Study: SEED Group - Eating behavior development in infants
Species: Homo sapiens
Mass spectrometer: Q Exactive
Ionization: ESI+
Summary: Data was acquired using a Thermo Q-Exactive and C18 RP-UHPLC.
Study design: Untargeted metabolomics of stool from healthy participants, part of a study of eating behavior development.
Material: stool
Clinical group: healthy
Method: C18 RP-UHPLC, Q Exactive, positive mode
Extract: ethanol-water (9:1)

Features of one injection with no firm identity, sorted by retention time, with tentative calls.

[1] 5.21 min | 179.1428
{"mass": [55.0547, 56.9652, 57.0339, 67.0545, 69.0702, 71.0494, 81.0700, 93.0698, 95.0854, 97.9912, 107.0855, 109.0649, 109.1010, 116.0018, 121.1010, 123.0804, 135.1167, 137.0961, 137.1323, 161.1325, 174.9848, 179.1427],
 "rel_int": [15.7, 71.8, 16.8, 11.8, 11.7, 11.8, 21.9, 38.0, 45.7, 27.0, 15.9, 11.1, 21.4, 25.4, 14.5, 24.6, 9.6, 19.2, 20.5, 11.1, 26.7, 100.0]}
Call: The ion is C12H19O+. Confidence 1.00.
Peaks:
179.1427 precursor
161.1325 C12H17+ (loss of H2O)
137.1323 C10H17+ (loss of C2H2O)
137.0961 C9H13O+ (loss of C3H6)
135.1167 C10H15+ (loss of C2H4O)
123.0804 C8H11O+ (loss of C4H8)
121.1010 C9H13+ (loss of C3H6O)
109.1010 C8H13+ (loss of C4H6O)
109.0649 C7H9O+ (loss of C5H10)
107.0855 C8H11+ (loss of C4H8O)
95.0854 C7H11+ (loss of C5H8O)
93.0698 C7H9+ (loss of C5H10O)
81.0700 C6H9+ (loss of C6H10O)
71.0494 C4H7O+
69.0702 C5H9+
67.0545 C5H7+
57.0339 C3H5O+
55.0547 C4H7+

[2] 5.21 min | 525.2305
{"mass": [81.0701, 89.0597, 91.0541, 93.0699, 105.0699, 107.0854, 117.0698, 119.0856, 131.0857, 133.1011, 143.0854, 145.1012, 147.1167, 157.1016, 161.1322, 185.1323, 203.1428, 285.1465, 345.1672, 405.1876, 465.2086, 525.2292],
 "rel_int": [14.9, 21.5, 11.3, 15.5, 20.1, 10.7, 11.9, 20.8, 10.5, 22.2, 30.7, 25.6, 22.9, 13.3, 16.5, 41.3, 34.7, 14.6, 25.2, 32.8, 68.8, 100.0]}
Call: Likely formula C24H38O11 ([M+Na]+, ion C24H38NaO11+). Confidence 0.77.
Peaks:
525.2292 precursor
465.2086 C22H34NaO9+ (loss of C2H4O2)
405.1876 C20H30NaO7+
345.1672 C18H26NaO5+
203.1428 C14H19O+
185.1323 C14H17+
161.1322 C12H17+
157.1016 C12H13+
147.1167 C11H15+
145.1012 C11H13+
143.0854 C11H11+
131.0857 C10H11+
119.0856 C9H11+
117.0698 C9H9+
107.0854 C8H11+
105.0699 C8H9+
93.0699 C7H9+
91.0541 C7H7+
89.0597 C4H9O2+
81.0701 C6H9+

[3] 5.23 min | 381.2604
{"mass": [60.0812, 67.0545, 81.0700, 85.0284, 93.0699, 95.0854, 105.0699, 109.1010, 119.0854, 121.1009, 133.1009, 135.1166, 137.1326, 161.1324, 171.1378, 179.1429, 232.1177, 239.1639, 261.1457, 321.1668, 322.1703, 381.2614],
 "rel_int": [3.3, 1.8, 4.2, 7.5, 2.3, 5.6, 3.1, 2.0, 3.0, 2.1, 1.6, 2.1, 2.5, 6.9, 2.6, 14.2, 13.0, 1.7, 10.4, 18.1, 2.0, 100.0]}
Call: Ion formula probably C20H38NaO5+. This ion alone may not settle the call. Confidence 0.51.
Peaks:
381.2614 precursor
239.1639 C14H23O3+
179.1429 C12H19O+
171.1378 C10H19O2+
161.1324 C12H17+
137.1326 C10H17+
135.1166 C10H15+
121.1009 C9H13+
119.0854 C9H11+
109.1010 C8H13+
105.0699 C8H9+
95.0854 C7H11+
93.0699 C7H9+
85.0284 C4H5O2+
81.0700 C6H9+
67.0545 C5H7+

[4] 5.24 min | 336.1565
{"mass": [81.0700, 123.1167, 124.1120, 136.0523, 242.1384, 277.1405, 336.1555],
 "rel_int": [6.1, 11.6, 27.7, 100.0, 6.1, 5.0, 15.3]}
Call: Ion formula probably C15H27ClNO5+. Confidence 0.50.
Peaks:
336.1555 precursor
242.1384 C12H20NO4+ (loss of C3H7ClO)
136.0523 C5H11ClNO+
124.1120 C8H14N+
123.1167 C9H15+
81.0700 C6H9+
Possible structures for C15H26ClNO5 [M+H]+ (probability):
CC1(C)CC(OC(=O)CCC(=O)O)CC(C)(C)N1OCCCl (in silico) 0.15
none of these 0.85

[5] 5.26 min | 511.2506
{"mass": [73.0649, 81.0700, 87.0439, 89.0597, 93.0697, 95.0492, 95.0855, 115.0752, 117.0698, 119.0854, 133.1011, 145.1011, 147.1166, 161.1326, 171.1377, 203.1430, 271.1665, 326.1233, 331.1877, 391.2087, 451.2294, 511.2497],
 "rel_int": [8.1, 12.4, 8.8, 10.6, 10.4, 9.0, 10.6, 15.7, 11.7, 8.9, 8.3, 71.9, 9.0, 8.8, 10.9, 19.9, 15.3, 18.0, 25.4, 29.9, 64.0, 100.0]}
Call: Tentatively (4,6,8,10-tetraacetyloxy-7-propylundecan-2-yl) acetate, CCCC(C(CC(C)OC(C)=O)OC(C)=O)C(CC(CC(C)OC(C)=O)OC(C)=O)OC(C)=O or a related isomer (C24H40O10, [M+Na]+). Confidence 0.50.
Peaks:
511.2497 precursor
451.2294 C22H36NaO8+ (loss of C2H4O2)
331.1877 C18H28NaO4+
271.1665 C16H24NaO2+
203.1430 C14H19O+
171.1377 C10H19O2+
161.1326 C12H17+
147.1166 C11H15+
145.1011 C11H13+
119.0854 C9H11+
117.0698 C9H9+
115.0752 C6H11O2+
95.0855 C7H11+
95.0492 C6H7O+
93.0697 C7H9+
89.0597 C4H9O2+
87.0439 C4H7O2+
81.0700 C6H9+
73.0649 C4H9O+
Possible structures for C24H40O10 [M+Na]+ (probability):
(4,6,8,10-tetraacetyloxy-7-propylundecan-2-yl) acetate, CCCC(C(CC(C)OC(C)=O)OC(C)=O)C(CC(CC(C)OC(C)=O)OC(C)=O)OC(C)=O 0.11
none of these 0.89

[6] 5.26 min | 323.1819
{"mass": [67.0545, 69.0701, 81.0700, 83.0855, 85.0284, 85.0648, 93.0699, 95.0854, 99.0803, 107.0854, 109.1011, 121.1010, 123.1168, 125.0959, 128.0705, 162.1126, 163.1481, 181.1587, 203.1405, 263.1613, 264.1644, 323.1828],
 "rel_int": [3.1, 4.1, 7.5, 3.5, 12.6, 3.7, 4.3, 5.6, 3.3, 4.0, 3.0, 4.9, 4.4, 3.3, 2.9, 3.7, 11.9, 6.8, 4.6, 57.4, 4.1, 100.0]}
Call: Likely formula C16H28O5 ([M+Na]+, ion C16H28NaO5+). Confidence 0.76.
Peaks:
323.1828 precursor
263.1613 C14H24NaO3+ (loss of C2H4O2)
203.1405 C12H20NaO+
181.1587 C12H21O+
163.1481 C12H19+
125.0959 C8H13O+
123.1168 C9H15+
121.1010 C9H13+
109.1011 C8H13+
107.0854 C8H11+
99.0803 C6H11O+
95.0854 C7H11+
93.0699 C7H9+
85.0648 C5H9O+
85.0284 C4H5O2+
83.0855 C6H11+
81.0700 C6H9+
69.0701 C5H9+
67.0545 C5H7+

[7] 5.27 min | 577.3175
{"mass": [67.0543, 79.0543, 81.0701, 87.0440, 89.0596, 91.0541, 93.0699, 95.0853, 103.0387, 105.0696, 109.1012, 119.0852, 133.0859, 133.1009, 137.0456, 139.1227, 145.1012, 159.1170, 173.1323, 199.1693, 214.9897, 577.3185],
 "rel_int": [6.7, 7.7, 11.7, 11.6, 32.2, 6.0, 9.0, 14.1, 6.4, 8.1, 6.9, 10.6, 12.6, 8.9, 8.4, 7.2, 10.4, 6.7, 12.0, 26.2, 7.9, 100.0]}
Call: Small ions: 173.1323 C13H17+, 159.1170 C12H15+, 145.1012 C11H13+, 139.1227 C8H15N2+, 119.0852 C9H11+, 109.1012 C8H13+, 105.0696 C8H9+, 103.0387 C4H7O3+, 95.0853 C7H11+, 93.0699 C7H9+, 91.0541 C7H7+, 89.0596 C4H9O2+, 87.0440 C4H7O2+, 81.0701 C6H9+, 79.0543 C6H7+, 67.0543 C5H7+.

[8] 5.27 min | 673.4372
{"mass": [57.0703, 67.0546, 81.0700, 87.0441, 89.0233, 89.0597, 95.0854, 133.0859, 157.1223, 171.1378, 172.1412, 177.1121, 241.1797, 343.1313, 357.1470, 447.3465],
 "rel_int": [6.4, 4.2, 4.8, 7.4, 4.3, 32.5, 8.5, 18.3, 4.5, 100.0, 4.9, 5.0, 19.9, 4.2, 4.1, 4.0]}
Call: [M+H]+ of C32H64O14; best candidate, uncertain: CCCCCCCC(=O)OCCOCCOCCOCCOCCOCCOCCOCCOCCOCCOCCOCCO. Likely class: Fatty Acyls. Confidence 0.63.
Peaks:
241.1797 C14H25O3+
177.1121 C8H17O4+
171.1378 C10H19O2+
157.1223 C9H17O2+
95.0854 C7H11+
89.0597 C4H9O2+
89.0233 C3H5O3+
87.0441 C4H7O2+
81.0700 C6H9+
67.0546 C5H7+
57.0703 C4H9+
Possible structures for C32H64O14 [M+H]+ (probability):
CCCCCCCC(=O)OCCOCCOCCOCCOCCOCCOCCOCCOCCOCCOCCOCCO 0.63
CCCCC(CC)C(=O)OCCOCCOCCOCCOCCOCCOCCOCCOCCOCCOCCOCCO 0.08
none of these 0.29

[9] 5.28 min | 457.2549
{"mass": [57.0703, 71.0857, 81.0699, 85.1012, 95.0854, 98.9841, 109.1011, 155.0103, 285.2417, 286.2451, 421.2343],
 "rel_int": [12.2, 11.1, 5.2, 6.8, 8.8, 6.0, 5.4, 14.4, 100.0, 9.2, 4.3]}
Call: A weak lead: LPG 14:0, C20H41O9P, [M+H]+. Confidence 0.66.
Peaks:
421.2343 C20H38O7P+ (loss of 2 H2O)
285.2417 C17H33O3+
155.0103 C3H8O5P+
109.1011 C8H13+
98.9841 H4O4P+
95.0854 C7H11+
85.1012 C6H13+
81.0699 C6H9+
71.0857 C5H11+
57.0703 C4H9+

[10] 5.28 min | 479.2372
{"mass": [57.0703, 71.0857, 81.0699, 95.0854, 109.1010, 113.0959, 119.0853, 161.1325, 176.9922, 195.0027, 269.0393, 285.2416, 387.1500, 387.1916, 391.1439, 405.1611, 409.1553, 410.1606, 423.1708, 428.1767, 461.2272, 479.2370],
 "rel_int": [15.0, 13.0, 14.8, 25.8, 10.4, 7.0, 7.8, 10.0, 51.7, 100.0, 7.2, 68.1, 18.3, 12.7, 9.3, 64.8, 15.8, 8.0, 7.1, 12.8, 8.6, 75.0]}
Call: Likely formula C20H41O9P ([M+Na]+, ion C20H41NaO9P+). Likely class: Glycerophospholipids. Confidence 0.91.
Peaks:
479.2370 precursor
461.2272 C20H39NaO8P+ (loss of H2O)
285.2416 C17H33O3+
269.0393 C6H15NaO8P+
195.0027 C3H9NaO6P+
176.9922 C3H7NaO5P+
161.1325 C12H17+
119.0853 C9H11+
113.0959 C7H13O+
109.1010 C8H13+
95.0854 C7H11+
81.0699 C6H9+
71.0857 C5H11+
57.0703 C4H9+

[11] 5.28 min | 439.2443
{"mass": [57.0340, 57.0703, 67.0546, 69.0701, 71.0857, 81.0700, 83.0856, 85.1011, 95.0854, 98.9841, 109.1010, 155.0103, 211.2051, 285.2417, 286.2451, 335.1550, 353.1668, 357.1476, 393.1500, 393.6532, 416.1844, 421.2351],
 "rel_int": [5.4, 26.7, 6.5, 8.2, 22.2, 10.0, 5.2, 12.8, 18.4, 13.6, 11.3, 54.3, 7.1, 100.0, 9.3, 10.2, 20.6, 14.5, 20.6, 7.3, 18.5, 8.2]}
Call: A weak lead: LPG 14:0, C20H41O9P, [M+H-H2O]+. Confidence 0.65.
Peaks:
421.2351 C20H38O7P+ (loss of H2O)
285.2417 C17H33O3+
211.2051 C14H27O+
155.0103 C3H8O5P+
109.1010 C8H13+
98.9841 H4O4P+
95.0854 C7H11+
85.1011 C6H13+
83.0856 C6H11+
81.0700 C6H9+
71.0857 C5H11+
69.0701 C5H9+
67.0546 C5H7+
57.0703 C4H9+
57.0340 C3H5O+

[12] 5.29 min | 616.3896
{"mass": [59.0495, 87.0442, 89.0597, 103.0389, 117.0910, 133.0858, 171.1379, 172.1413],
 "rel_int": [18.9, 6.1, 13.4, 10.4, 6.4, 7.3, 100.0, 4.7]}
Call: [M+NH4]+ of C28H54O13, probably CCCCCCCC(=O)OCCOCCOCCOCCOCCOCCOCCOCCOCCOCC(=O)O. Likely class: Carboxylic acids and derivatives. Confidence 0.74.
Peaks:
171.1379 C10H19O2+ (piece *CCOC(=O)CCCCCCC)
117.0910 C6H13O2+
103.0389 C4H7O3+ (piece *CCOCC(=O)O)
89.0597 C4H9O2+
87.0442 C4H7O2+
59.0495 C3H7O+
Possible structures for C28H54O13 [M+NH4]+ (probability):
CCCCCCCC(=O)OCCOCCOCCOCCOCCOCCOCCOCCOCCOCC(=O)O 0.74
CCCCC(CC)C(=O)OCCOCCOCCOCCOCCOCCOCCOCCOCCOCC(=O)O 0.04
none of these 0.22

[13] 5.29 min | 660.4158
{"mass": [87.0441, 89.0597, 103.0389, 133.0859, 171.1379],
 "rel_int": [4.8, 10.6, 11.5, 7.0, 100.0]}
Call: [M+NH4]+ of C30H58O14, probably CCCCCCCC(=O)OCCOCCOCCOCCOCCOCCOCCOCCOCCOCCOCC(=O)O. Likely class: Carboxylic acids and derivatives. Confidence 0.72.
Peaks:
171.1379 C10H19O2+ (piece *CCOC(=O)CCCCCCC)
103.0389 C4H7O3+ (piece *CCOCC(=O)O)
89.0597 C4H9O2+
87.0441 C4H7O2+
Possible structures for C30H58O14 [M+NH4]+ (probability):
CCCCCCCC(=O)OCCOCCOCCOCCOCCOCCOCCOCCOCCOCCOCC(=O)O 0.72
none of these 0.28

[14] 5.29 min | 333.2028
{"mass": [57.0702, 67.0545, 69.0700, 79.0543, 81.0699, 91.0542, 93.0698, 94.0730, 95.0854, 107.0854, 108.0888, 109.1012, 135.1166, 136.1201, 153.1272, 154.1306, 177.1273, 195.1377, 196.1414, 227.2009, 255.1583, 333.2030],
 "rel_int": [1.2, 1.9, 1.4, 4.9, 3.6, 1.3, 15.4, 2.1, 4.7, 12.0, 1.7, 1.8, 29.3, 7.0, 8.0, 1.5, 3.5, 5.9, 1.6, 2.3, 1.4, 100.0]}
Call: Ion formula probably C18H30NaO4+. Confidence 0.56.
Peaks:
333.2030 precursor
255.1583 C14H23O4+ (loss of C4H7Na)
227.2009 C14H27O2+
195.1377 C12H19O2+
177.1273 C12H17O+
153.1272 C10H17O+
135.1166 C10H15+
109.1012 C8H13+
107.0854 C8H11+
95.0854 C7H11+
93.0698 C7H9+
91.0542 C7H7+
81.0699 C6H9+
79.0543 C6H7+
69.0700 C5H9+
67.0545 C5H7+
57.0702 C4H9+

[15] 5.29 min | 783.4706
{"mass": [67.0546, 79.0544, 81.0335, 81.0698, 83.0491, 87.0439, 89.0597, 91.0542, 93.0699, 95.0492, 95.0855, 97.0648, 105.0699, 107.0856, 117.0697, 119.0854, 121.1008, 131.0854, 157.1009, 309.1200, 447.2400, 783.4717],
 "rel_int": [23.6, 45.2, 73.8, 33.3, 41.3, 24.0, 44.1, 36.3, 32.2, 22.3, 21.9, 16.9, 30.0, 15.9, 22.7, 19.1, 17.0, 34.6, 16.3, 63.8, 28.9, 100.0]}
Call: [M+Na]+ of C36H72O16; best candidate, uncertain: CCCCCCCC(=O)OCCOCCOCCOCCOCCOCCOCCOCCOCCOCCOCCOCCOCCOCCO. Likely class: Fatty Acyls. This ion alone may not settle the call. Confidence 0.59.
Peaks:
783.4717 precursor
157.1009 C12H13+
131.0854 C10H11+
121.1008 C9H13+
119.0854 C9H11+
117.0697 C9H9+
107.0856 C8H11+
105.0699 C8H9+
97.0648 C6H9O+
95.0855 C7H11+
95.0492 C6H7O+
93.0699 C7H9+
91.0542 C7H7+
89.0597 C4H9O2+
87.0439 C4H7O2+
83.0491 C5H7O+
81.0698 C6H9+
81.0335 C5H5O+
79.0544 C6H7+
67.0546 C5H7+
